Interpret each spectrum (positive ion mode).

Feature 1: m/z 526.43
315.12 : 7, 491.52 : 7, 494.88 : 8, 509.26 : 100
Ion formula probably C27H60NO8+. The call may need more than this one scan. RT 100.7 min. Energy setting: 35.

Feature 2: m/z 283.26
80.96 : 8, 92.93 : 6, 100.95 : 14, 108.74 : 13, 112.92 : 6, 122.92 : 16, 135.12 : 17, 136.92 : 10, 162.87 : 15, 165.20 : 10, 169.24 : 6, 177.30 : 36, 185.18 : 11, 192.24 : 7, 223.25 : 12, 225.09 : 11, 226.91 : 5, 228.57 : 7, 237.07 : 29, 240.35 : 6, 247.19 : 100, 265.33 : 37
Ion formula probably C18H35O2+. The call may need more than this one scan. RT 100.5 min. Energy setting: 35.

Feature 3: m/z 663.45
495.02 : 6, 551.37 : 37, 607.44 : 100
Ion formula probably C42H64O4P+. The call may need more than this one scan. RT 100.7 min. Energy setting: 35.

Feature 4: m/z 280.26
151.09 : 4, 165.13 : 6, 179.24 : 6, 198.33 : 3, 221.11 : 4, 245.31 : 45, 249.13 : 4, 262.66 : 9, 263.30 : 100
Ion formula probably C18H34NO+. The call may need more than this one scan. RT 101.1 min. Energy setting: 35.

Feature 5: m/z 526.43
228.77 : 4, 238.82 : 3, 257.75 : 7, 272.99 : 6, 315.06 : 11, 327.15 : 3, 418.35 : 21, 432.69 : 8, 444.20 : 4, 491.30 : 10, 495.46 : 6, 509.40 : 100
Ion formula probably C27H60NO8+. The call may need more than this one scan. (p = 0.71). RT 99.3 min. Energy setting: 35.

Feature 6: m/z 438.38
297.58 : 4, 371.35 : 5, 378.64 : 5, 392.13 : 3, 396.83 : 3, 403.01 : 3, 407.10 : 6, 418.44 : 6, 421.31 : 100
Ion formula probably C23H52NO6+. The call may need more than this one scan. RT 100.9 min. Energy setting: 35.

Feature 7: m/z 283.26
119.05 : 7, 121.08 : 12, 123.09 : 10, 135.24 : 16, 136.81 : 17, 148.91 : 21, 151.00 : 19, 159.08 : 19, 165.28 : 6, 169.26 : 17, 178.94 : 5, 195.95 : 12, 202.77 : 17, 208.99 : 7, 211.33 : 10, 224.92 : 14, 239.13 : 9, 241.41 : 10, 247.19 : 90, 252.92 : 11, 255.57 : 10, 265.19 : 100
Ion formula probably C18H35O2+. The call may need more than this one scan. RT 100.1 min. Energy setting: 35.

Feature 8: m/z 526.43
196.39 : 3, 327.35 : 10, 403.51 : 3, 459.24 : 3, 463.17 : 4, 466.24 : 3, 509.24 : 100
Ion formula probably C27H60NO8+. The call may need more than this one scan. RT 101.4 min. Energy setting: 35.

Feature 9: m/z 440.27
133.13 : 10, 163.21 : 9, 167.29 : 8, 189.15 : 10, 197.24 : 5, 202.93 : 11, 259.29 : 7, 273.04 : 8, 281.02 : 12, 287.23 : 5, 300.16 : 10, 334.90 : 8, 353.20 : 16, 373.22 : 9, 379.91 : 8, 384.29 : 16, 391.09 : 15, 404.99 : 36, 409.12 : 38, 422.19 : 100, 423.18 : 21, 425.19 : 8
Ion formula probably C20H42NO7S+. The call may need more than this one scan. RT 100.4 min. Energy setting: 35.

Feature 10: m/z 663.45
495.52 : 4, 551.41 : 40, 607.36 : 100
Ion formula probably C42H64O4P+. The call may need more than this one scan. RT 99.9 min. Energy setting: 35.

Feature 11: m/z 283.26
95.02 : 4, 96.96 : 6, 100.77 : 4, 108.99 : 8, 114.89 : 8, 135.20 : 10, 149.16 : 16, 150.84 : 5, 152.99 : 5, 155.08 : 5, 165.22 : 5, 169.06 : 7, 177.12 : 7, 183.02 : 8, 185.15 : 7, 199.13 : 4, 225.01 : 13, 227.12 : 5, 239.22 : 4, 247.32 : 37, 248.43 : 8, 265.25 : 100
Ion formula probably C18H35O2+. This scan alone may not settle the call. RT 98.8 min. Energy setting: 35.

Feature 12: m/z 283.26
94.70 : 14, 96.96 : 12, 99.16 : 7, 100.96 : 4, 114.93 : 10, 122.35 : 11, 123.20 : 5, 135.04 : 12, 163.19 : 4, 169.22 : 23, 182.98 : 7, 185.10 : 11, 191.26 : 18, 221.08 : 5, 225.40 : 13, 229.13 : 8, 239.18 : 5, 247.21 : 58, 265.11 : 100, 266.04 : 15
Ion formula probably C18H35O2+. The call may need more than this one scan. RT 99.2 min. Energy setting: 35.

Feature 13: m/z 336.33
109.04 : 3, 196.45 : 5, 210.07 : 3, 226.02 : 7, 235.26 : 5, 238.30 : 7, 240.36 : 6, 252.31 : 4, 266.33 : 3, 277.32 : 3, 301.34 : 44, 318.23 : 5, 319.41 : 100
Ion formula probably C22H42NO+. The call may need more than this one scan. RT 101.6 min. Energy setting: 35.

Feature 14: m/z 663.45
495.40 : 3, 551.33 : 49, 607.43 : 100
[M+H]+ of C42H63O4P; a weak lead is Tris(2,4-di-tert-butylphenyl)phosphate, CC(C)(C)c1ccc(OP(=O)(Oc2ccc(C(C)(C)C)cc2C(C)(C)C)Oc2ccc(C(C)(C)C)cc2C(C)(C)C)c(C(C)(C)C)c1 or something close to it. The call may need more than this one scan. (p = 0.52). RT 99.0 min. Energy setting: 35.
Possible structures for C42H63O4P [M+H]+ (probability): Tris(2,4-di-tert-butylphenyl)phosphate, CC(C)(C)c1ccc(OP(=O)(Oc2ccc(C(C)(C)C)cc2C(C)(C)C)Oc2ccc(C(C)(C)C)cc2C(C)(C)C)c(C(C)(C)C)c1 (32%) | tris(3,5-ditert-butylphenyl) phosphate, CC(C)(C)c1cc(OP(=O)(Oc2cc(C(C)(C)C)cc(C(C)(C)C)c2)Oc2cc(C(C)(C)C)cc(C(C)(C)C)c2)cc(C(C)(C)C)c1 (5%) | tris(2,4-dibutylphenyl) phosphate, CCCCc1ccc(OP(=O)(Oc2ccc(CCCC)cc2CCCC)Oc2ccc(CCCC)cc2CCCC)c(CCCC)c1 (4%) | tris(2,6-ditert-butylphenyl) phosphate, CC(C)(C)c1cccc(C(C)(C)C)c1OP(=O)(Oc1c(C(C)(C)C)cccc1C(C)(C)C)Oc1c(C(C)(C)C)cccc1C(C)(C)C (3%) | tris[3,5-di(butan-2-yl)phenyl] phosphate, CCC(C)c1cc(OP(=O)(Oc2cc(C(C)CC)cc(C(C)CC)c2)Oc2cc(C(C)CC)cc(C(C)CC)c2)cc(C(C)CC)c1 (3%) | other (53%)

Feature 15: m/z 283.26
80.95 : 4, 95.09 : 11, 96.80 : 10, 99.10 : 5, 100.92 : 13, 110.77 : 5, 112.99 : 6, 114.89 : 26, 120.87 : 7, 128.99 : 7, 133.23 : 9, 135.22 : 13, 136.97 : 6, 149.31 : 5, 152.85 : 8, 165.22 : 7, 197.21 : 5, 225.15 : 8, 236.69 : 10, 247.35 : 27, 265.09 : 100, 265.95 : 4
Ion formula probably C18H35O2+. The call may need more than this one scan. RT 101.7 min. Energy setting: 35.

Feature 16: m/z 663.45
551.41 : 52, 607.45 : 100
Ion formula probably C42H64O4P+. The call may need more than this one scan. RT 98.6 min. Energy setting: 35.

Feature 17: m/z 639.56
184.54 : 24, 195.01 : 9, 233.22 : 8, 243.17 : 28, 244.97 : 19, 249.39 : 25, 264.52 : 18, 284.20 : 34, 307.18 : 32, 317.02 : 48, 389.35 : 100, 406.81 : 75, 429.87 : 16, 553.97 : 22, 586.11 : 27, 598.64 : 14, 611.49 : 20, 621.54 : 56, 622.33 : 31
Ion formula probably C39H75O6+. This ion alone may not settle the call. RT 99.5 min. Energy setting: 35.

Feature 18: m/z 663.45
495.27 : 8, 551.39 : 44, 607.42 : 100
Ion formula probably C42H64O4P+. The call may need more than this one scan. RT 101.5 min. Energy setting: 35.

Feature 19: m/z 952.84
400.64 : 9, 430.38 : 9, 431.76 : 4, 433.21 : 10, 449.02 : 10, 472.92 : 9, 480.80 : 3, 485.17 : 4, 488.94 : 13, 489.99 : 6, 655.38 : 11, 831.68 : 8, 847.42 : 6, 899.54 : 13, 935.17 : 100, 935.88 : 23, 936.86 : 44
Ion formula probably C62H111O6+. What was isolated is the M+1 isotope of that ion. The spectrum may be mixed. RT 101.4 min. Energy setting: 35.

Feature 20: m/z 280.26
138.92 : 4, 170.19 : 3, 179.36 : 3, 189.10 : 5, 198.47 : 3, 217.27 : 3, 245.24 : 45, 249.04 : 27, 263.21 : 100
Ion formula probably C18H34NO+. This scan alone may not settle the call. RT 101.9 min. Energy setting: 35.

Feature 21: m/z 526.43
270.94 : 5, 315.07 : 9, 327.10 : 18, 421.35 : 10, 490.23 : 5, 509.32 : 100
Ion formula probably C27H60NO8+. The call may need more than this one scan. RT 100.4 min. Energy setting: 35.

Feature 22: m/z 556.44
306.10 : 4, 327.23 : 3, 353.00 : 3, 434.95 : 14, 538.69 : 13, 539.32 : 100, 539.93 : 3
Ion formula probably C28H62NO9+. The call may need more than this one scan. RT 99.2 min. Energy setting: 35.

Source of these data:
Instrument: LTQ-FT (Thermo Fisher Scientific)
Sample metadata: blank or medium control
Dataset: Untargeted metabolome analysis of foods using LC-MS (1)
